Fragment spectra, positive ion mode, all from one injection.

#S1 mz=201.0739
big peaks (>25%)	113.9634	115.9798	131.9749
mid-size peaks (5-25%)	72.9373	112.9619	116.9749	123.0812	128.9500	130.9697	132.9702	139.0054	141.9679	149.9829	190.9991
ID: Likely inorganic or metal-containing ion. tR 13.3 min.

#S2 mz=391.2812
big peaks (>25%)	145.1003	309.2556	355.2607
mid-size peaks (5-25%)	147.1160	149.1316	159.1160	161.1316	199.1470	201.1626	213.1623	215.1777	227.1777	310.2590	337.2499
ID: Precursor loses 2 H2O to 355.2607, 3 H2O to 337.2499. Likely formula C24H38O4 ([M+H]+, ion C24H39O4+). This scan alone may not settle the call. tR 6.1 min.
Chance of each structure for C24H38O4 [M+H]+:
  0.30 Apocholic acid, CC(CCC(=O)O)C1CCC2=C3CCC4CC(O)CCC4(C)C3CC(O)C21C
  0.07 CC(CCC(=O)O)C1CCC2C3CCC4CCCCC4(C)C3C(=O)C(O)C12C
  0.05 3beta-Hydroxy-11-oxo-5beta-cholan-24-oic Acid, CC(CCC(=O)O)C1CCC2C3CCC4CC(O)CCC4(C)C3C(=O)CC12C
  0.04 3a,7k-chenodeoxy-cholic-acid, CC(CCC(=O)O)C1CCC2C3C(=O)CC4CC(O)CCC4(C)C3CCC12C
  0.54 none of these

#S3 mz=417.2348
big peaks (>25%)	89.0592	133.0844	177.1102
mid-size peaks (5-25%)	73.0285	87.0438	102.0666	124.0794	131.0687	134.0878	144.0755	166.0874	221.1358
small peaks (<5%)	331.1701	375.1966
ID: Probably not a sample metabolite as such: magnesium adduct ion, MgC13H37N4O9+. tR 4.2 min.

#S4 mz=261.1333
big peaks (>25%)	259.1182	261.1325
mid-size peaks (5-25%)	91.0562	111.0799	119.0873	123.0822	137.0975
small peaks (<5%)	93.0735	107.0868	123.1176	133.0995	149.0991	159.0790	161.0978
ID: Best ion formula, uncertain: C12H21O6+. This scan alone may not settle the call. tR 11.1 min.

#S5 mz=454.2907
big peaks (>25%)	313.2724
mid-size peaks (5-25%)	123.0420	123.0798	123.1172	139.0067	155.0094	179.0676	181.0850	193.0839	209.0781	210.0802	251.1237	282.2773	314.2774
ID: Precursor loses C2H8NO4P to 313.2724. A weak lead: LPE 16:0, C21H44NO7P, [M+H]+. tR 6.9 min.

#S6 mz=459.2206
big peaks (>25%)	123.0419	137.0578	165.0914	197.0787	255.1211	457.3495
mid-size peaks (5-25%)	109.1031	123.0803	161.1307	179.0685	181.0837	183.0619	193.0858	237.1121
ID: Probably not a sample metabolite as such: magnesium adduct ion, MgC16H38N3O8Cl+. This scan alone may not settle the call. tR 8.3 min.

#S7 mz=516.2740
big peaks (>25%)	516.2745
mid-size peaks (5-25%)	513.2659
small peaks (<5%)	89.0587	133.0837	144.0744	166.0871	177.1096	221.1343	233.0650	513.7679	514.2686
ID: Best ion formula, uncertain: C27H43NNaO5S+. This ion alone may not settle the call. tR 4.4 min.

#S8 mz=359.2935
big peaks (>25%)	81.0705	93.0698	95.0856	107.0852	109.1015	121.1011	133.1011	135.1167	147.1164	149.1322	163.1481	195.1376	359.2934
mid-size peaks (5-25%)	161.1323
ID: Assigned ions: 149.1322 C11H17+, 135.1167 C10H15+, 121.1011 C9H13+. [M+H-H2O]+ of C24H40O3; probably Lithocholic acid, CC(CCC(=O)O)C1CCC2C3CCC4CC(O)CCC4(C)C3CCC12C or a near isomer. Class: Steroids and steroid derivatives. tR 7.3 min.
Chance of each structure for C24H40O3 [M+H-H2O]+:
  0.48 Lithocholic acid, CC(CCC(=O)O)C1CCC2C3CCC4CC(O)CCC4(C)C3CCC12C
  0.04 CC(CCC(=O)O)C1CCC2C3CCC4CCCC(O)C4(C)C3CCC12C
  0.03 7alpha-Hydroxy-5beta-cholan-24-oic Acid, CC(CCC(=O)O)C1CCC2C3C(O)CC4CCCCC4(C)C3CCC12C
  0.45 none of these

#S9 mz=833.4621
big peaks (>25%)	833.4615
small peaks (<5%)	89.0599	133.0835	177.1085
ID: Best ion formula, uncertain: C36H74NaO19+. This ion alone may not settle the call. tR 4.2 min.

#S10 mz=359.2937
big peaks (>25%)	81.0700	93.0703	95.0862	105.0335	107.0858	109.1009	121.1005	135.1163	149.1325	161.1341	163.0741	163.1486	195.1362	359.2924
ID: Assigned ions: 149.1325 C11H17+, 135.1163 C10H15+, 121.1005 C9H13+. [M+H-H2O]+ of C24H40O3; probably Lithocholic acid, CC(CCC(=O)O)C1CCC2C3CCC4CC(O)CCC4(C)C3CCC12C or a near isomer. Class: Steroids and steroid derivatives. tR 7.3 min.
Chance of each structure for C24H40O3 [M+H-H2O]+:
  0.47 Lithocholic acid, CC(CCC(=O)O)C1CCC2C3CCC4CC(O)CCC4(C)C3CCC12C
  0.04 CC(CCC(=O)O)C1CCC2C3CCC4CCCC(O)C4(C)C3CCC12C
  0.03 7alpha-Hydroxy-5beta-cholan-24-oic Acid, CC(CCC(=O)O)C1CCC2C3C(O)CC4CCCCC4(C)C3CCC12C
  0.46 none of these

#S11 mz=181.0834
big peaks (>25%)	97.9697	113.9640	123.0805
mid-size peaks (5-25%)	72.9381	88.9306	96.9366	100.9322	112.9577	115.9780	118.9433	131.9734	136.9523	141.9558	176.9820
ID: Likely inorganic or metal-containing ion. tR 13.4 min.

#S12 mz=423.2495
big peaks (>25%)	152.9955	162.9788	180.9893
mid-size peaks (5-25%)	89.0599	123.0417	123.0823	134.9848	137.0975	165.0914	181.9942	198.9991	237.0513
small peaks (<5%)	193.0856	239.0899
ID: Tentatively dibutyl 2-dibutoxyphosphorylbutanedioate, CCCCOC(=O)CC(C(=O)OCCCC)P(=O)(OCCCC)OCCCC (C20H39O7P, [M+H]+). This scan alone may not settle the call. tR 7.9 min.
Chance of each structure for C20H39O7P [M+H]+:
  0.55 dibutyl 2-dibutoxyphosphorylbutanedioate, CCCCOC(=O)CC(C(=O)OCCCC)P(=O)(OCCCC)OCCCC
  0.45 none of these

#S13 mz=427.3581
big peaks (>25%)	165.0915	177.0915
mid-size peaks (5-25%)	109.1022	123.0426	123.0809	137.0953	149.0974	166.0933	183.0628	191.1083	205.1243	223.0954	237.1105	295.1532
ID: Fragments: 177.0915 C11H13O2+, 165.0915 C10H13O2+. Best ion formula, uncertain: C29H47O2+. tR 8.7 min.
Chance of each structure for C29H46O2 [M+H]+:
  0.15 CC(C)=CCCC(C)=CCCC(C)CCCC1(C)CCc2c(C)c(O)c(C)c(C)c2O1
  0.09 Cc1c(C)c2c(c(C)c1O)CCC(C)(CCCC(C)CC=CC(C)C=CCC(C)C)O2
  0.03 CC(C)=CCCC(C)CCCC(C)=CCCC1(C)CCc2c(C)c(O)c(C)c(C)c2O1 (in silico)
  0.73 none of these

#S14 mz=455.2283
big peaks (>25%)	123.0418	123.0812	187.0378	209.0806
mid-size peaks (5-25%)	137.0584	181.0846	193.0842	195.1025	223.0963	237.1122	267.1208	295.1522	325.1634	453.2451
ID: Best ion formula, uncertain: C21H36NaO9+. This scan alone may not settle the call. tR 10.4 min.

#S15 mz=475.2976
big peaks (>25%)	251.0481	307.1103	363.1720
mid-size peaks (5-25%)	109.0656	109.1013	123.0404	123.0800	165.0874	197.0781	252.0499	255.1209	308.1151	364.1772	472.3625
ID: Assigned ions: 363.1720 C20H28O4P+, 307.1103 C16H20O4P+, 123.0800 C8H11O+, 109.1013 C8H13+. Tentatively bis(2,4-ditert-butylphenyl) hydrogen phosphate, CC(C)(C)c1ccc(OP(=O)(O)Oc2ccc(C(C)(C)C)cc2C(C)(C)C)c(C(C)(C)C)c1 (C28H43O4P, [M+H]+). Class: Organic phosphoric acids and derivatives. tR 8.4 min.
Chance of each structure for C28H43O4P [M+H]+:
  0.67 bis(2,4-ditert-butylphenyl) hydrogen phosphate, CC(C)(C)c1ccc(OP(=O)(O)Oc2ccc(C(C)(C)C)cc2C(C)(C)C)c(C(C)(C)C)c1
  0.33 none of these

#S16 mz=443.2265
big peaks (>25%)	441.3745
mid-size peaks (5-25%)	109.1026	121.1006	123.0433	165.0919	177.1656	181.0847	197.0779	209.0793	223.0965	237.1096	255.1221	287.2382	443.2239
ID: Best ion formula, uncertain: C20H36NaO9+. This scan alone may not settle the call. tR 9.3 min.

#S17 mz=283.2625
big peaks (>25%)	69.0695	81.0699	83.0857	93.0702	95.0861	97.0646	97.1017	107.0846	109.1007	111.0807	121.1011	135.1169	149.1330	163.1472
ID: Assigned ions: 121.1011 C9H13+, 95.0861 C7H11+, 93.0702 C7H9+, 83.0857 C6H11+. Likely formula C18H34O2 ([M+H]+, ion C18H35O2+). tR 7.6 min.

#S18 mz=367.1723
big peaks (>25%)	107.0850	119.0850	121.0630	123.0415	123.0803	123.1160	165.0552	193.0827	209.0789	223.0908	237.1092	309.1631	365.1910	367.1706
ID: Fragments: 123.1160 C9H15+, 119.0850 C9H11+, 107.0850 C8H11+. Tentatively COTI-2, S=C(NN=C1CCCc2cccnc21)N1CCN(c2ccccn2)CC1 (C19H22N6S, [M+H]+). tR 8.1 min.
Chance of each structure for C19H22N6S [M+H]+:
  0.53 COTI-2, S=C(NN=C1CCCc2cccnc21)N1CCN(c2ccccn2)CC1
  0.47 none of these

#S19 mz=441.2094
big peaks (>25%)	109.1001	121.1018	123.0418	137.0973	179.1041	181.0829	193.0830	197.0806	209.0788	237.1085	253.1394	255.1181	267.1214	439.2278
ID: Best ion formula, uncertain: C20H34NaO9+. This scan alone may not settle the call. tR 8.1 min.

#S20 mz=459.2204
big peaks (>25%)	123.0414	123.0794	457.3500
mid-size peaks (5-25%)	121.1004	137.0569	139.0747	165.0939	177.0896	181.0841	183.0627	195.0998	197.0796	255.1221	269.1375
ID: Probably not a sample metabolite as such: magnesium adduct ion, MgC16H38N3O8Cl+. This scan alone may not settle the call. tR 8.3 min.

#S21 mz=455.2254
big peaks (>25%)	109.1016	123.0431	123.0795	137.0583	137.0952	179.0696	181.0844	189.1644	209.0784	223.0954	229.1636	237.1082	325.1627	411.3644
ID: Likely formula C21H36O9 ([M+Na]+, ion C21H36NaO9+). This scan alone may not settle the call. tR 8.2 min.

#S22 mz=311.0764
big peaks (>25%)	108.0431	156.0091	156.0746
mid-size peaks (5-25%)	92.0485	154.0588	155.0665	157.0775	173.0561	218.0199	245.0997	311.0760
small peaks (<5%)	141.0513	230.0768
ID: Tentatively Sulfadimethoxine, COc1cc(NS(=O)(=O)c2ccc(N)cc2)nc(OC)n1 or a related isomer (C12H14N4O4S, [M+H]+). This scan alone may not settle the call. tR 4.3 min.
Chance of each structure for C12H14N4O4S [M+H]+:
  0.20 Sulfadimethoxine, COc1cc(NS(=O)(=O)c2ccc(N)cc2)nc(OC)n1
  0.06 Sulfadoxine, COc1ncnc(NS(=O)(=O)c2ccc(N)cc2)c1OC
  0.74 none of these

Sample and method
Species: Homo sapiens
Mass spectrometer: maXis
Preparation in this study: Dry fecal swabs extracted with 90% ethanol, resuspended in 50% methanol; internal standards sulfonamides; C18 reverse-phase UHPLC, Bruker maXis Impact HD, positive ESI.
This injection: material: feces (swab extract); extract: 90% ethanol, resuspended in 50% methanol; method: C18 RP-UHPLC, positive ESI, Bruker maXis Impact HD
Title: feeding study
